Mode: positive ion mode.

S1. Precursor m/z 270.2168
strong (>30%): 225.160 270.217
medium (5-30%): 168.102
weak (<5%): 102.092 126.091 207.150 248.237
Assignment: Likely formula C14H27N3O2 ([M+H]+, ion C14H28N3O2+). Retention time: 856 s.
Assigned peaks: 168.102 C9H14NO2+; 207.150 C12H19N2O+; 225.160 C12H21N2O2+; 270.217 C14H28N3O2+ (precursor)

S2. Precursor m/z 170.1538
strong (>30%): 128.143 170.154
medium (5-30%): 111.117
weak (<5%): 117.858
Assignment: Likely formula C10H19NO ([M+H]+, ion C10H20NO+). Retention time: 859 s.
Assigned peaks: 111.117 C8H15+; 128.143 C8H18N+; 170.154 C10H20NO+ (precursor)

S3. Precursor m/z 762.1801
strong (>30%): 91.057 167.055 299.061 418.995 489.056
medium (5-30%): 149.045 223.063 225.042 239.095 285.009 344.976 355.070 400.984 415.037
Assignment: Reads as siloxane background ion. Retention time: 860 s.

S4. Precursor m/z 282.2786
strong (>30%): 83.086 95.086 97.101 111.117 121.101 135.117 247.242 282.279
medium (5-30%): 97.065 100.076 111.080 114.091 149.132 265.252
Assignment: A weak lead: FA 18:1 amide, C18H35NO, [M+H]+. Retention time: 862 s.
Assigned peaks: 83.086 C6H11+; 95.086 C7H11+; 97.065 C6H9O+; 97.101 C7H13+; 100.076 C5H10NO+; 111.080 C7H11O+; 111.117 C8H15+; 114.091 C6H12NO+; 121.101 C9H13+; 135.117 C10H15+; 149.132 C11H17+; 247.242 C18H31+; 265.252 C18H33O+; 282.279 C18H36NO+ (precursor)

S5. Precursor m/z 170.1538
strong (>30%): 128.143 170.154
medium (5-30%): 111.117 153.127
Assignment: Likely formula C10H19NO ([M+H]+, ion C10H20NO+). Retention time: 873 s.
Assigned peaks: 111.117 C8H15+; 128.143 C8H18N+; 153.127 C10H17O+; 170.154 C10H20NO+ (precursor)

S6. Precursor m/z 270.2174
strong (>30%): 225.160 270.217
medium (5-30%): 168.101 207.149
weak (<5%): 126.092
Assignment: Likely formula C14H27N3O2 ([M+H]+, ion C14H28N3O2+). Retention time: 874 s.
Assigned peaks: 168.101 C9H14NO2+; 207.149 C12H19N2O+; 225.160 C12H21N2O2+; 270.217 C14H28N3O2+ (precursor)

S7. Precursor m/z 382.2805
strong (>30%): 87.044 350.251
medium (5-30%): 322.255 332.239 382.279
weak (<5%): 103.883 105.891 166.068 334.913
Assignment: Tentative composition C22H40NO2S+. Retention time: 875 s.
Assigned peaks: 87.044 C4H7O2+; 322.255 C20H36NS+; 332.239 C21H34NS+; 350.251 C21H36NOS+; 382.279 C22H40NO2S+ (precursor)

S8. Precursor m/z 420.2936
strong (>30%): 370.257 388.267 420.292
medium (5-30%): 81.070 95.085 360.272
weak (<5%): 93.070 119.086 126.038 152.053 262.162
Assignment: Tentative composition C25H42NO2S+. Another ion of the same compound would help confirm this. Retention time: 877 s.
Assigned peaks: 81.070 C6H9+; 95.085 C7H11+; 360.272 C23H38NS+; 370.257 C24H36NS+; 388.267 C24H38NOS+; 420.292 C25H42NO2S+ (precursor)

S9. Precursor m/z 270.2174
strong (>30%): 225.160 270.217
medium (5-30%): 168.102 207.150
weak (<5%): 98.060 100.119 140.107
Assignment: Likely formula C14H27N3O2 ([M+H]+, ion C14H28N3O2+). Retention time: 880 s.
Assigned peaks: 168.102 C9H14NO2+; 207.150 C12H19N2O+; 225.160 C12H21N2O2+; 270.217 C14H28N3O2+ (precursor)

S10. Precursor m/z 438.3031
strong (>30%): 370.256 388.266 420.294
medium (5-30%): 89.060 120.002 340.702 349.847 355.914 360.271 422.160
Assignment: Likely formula C25H43NO3S ([M+H]+, ion C25H44NO3S+). Retention time: 885 s.
Assigned peaks: 360.271 C23H38NS+; 370.256 C24H36NS+; 388.266 C24H38NOS+; 420.294 C25H42NO2S+

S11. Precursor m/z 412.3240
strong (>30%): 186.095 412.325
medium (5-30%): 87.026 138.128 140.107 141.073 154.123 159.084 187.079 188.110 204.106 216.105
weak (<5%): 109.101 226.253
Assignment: Candidate ion formulas, none certain: C24H46NO2S+ 0.87. The first would be C24H45NO2S as [M+H]+. Under C24H46NO2S+: fragments: 226.253 C15H32N+, 216.105 C10H18NO2S+, 204.106 C9H18NO2S+, 188.110 C9H18NOS+, 187.079 C9H15O2S+, 186.095 C9H16NOS+, 159.084 C8H15OS+, 154.123 C9H16NO+, 141.073 C8H13S+, 140.107 C8H14NO+, 138.128 C9H16N+, 109.101 C8H13+, 87.026 C4H7S+. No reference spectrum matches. Retention time: 887 s.

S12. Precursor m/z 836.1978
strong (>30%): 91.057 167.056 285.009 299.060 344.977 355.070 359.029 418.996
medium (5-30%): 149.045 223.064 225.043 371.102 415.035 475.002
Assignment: Reads as siloxane background ion. Retention time: 888 s.

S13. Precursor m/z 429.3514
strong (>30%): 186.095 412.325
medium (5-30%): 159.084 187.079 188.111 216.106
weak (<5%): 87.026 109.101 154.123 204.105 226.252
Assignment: Precursor loses NH3 to 412.325. Candidate ion formulas, none certain: C24H49N2O2S+ 0.51. The first would be C24H48N2O2S as [M+H]+. Under C24H49N2O2S+: assigned ions: 412.325 C24H46NO2S+, 216.106 C10H18NO2S+, 188.111 C9H18NOS+, 187.079 C9H15O2S+, 186.095 C9H16NOS+, 159.084 C8H15OS+. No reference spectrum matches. Retention time: 894 s.

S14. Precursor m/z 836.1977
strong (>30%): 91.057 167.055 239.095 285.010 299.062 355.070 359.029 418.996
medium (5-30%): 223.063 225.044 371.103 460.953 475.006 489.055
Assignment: Reads as siloxane background ion. Retention time: 897 s.

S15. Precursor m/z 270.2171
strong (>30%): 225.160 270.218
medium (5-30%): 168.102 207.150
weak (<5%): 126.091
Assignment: Likely formula C14H27N3O2 ([M+H]+, ion C14H28N3O2+). Retention time: 898 s.
Assigned peaks: 168.102 C9H14NO2+; 207.150 C12H19N2O+; 225.160 C12H21N2O2+; 270.218 C14H28N3O2+ (precursor)

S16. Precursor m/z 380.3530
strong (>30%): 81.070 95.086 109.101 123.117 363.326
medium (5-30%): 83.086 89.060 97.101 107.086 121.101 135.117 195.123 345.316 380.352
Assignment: Likely formula C24H42O2 ([M+NH4]+, ion C24H46NO2+). Retention time: 898 s.
Assigned peaks: 81.070 C6H9+; 83.086 C6H11+; 95.086 C7H11+; 97.101 C7H13+; 107.086 C8H11+; 109.101 C8H13+; 121.101 C9H13+; 123.117 C9H15+; 135.117 C10H15+; 345.316 C24H41O+; 363.326 C24H43O2+; 380.352 C24H46NO2+ (precursor)

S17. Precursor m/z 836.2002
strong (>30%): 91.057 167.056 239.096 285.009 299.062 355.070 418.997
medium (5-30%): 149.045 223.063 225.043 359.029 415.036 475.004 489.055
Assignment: Reads as siloxane background ion. Retention time: 899 s.

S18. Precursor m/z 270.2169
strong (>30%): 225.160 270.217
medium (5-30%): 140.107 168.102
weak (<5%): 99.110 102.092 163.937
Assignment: Likely formula C14H27N3O2 ([M+H]+, ion C14H28N3O2+). Retention time: 909 s.
Assigned peaks: 102.092 C5H12NO+; 140.107 C8H14NO+; 168.102 C9H14NO2+; 225.160 C12H21N2O2+; 270.217 C14H28N3O2+ (precursor)

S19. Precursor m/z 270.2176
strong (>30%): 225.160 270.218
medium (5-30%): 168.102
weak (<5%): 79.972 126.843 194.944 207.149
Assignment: Likely formula C14H27N3O2 ([M+H]+, ion C14H28N3O2+). Retention time: 919 s.
Assigned peaks: 168.102 C9H14NO2+; 207.149 C12H19N2O+; 225.160 C12H21N2O2+; 270.218 C14H28N3O2+ (precursor)

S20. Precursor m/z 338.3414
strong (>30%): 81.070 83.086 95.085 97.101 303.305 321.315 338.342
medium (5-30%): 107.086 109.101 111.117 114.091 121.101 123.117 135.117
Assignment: Likely formula C22H43NO ([M+H]+, ion C22H44NO+). Class: Fatty Acyls. Retention time: 923 s.
Assigned peaks: 81.070 C6H9+; 83.086 C6H11+; 95.085 C7H11+; 97.101 C7H13+; 107.086 C8H11+; 109.101 C8H13+; 111.117 C8H15+; 114.091 C6H12NO+; 121.101 C9H13+; 123.117 C9H15+; 135.117 C10H15+; 303.305 C22H39+; 321.315 C22H41O+; 338.342 C22H44NO+ (precursor)

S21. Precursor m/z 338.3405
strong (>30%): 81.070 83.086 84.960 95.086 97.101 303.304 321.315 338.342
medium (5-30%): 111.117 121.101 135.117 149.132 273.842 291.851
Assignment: Likely formula C22H43NO ([M+H]+, ion C22H44NO+). Class: Fatty Acyls. Retention time: 929 s.
Assigned peaks: 81.070 C6H9+; 83.086 C6H11+; 95.086 C7H11+; 97.101 C7H13+; 111.117 C8H15+; 121.101 C9H13+; 135.117 C10H15+; 149.132 C11H17+; 303.304 C22H39+; 321.315 C22H41O+; 338.342 C22H44NO+ (precursor)

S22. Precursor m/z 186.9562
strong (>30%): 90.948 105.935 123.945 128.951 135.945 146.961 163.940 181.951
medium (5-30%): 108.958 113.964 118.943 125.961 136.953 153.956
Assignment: Reads as inorganic or metal-containing ion. Retention time: 930 s.

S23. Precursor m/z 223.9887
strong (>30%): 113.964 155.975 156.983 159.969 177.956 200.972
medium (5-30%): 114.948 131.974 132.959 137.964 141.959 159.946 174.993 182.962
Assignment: Reads as inorganic or metal-containing ion. Retention time: 932 s.

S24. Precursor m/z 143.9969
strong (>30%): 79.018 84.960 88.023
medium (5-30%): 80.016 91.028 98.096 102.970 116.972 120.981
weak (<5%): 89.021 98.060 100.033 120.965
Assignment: Reads as calcium adduct ion (CaC3H6NO3+). Retention time: 933 s.

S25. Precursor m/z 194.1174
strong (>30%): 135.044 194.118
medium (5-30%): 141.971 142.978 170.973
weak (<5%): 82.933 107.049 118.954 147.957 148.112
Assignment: Tentative composition C11H16NO2+. This scan alone may not settle the call. Retention time: 934 s.
Assigned peaks: 107.049 C7H7O+; 135.044 C8H7O2+; 194.118 C11H16NO2+ (precursor)

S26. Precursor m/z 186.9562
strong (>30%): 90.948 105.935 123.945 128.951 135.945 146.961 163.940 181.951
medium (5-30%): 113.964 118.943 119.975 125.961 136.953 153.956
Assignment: Reads as inorganic or metal-containing ion. Retention time: 936 s.

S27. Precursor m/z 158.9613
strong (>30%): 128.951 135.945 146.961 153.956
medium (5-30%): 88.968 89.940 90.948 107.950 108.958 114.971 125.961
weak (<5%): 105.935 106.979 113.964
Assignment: Reads as inorganic or metal-containing ion. Retention time: 936 s.

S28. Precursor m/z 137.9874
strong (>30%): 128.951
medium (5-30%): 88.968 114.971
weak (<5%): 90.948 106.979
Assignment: Reads as inorganic or metal-containing ion. Retention time: 936 s.

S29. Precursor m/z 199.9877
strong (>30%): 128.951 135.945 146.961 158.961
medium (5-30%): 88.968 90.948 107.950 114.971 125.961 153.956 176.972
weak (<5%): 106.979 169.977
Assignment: Reads as inorganic or metal-containing ion. Retention time: 936 s.
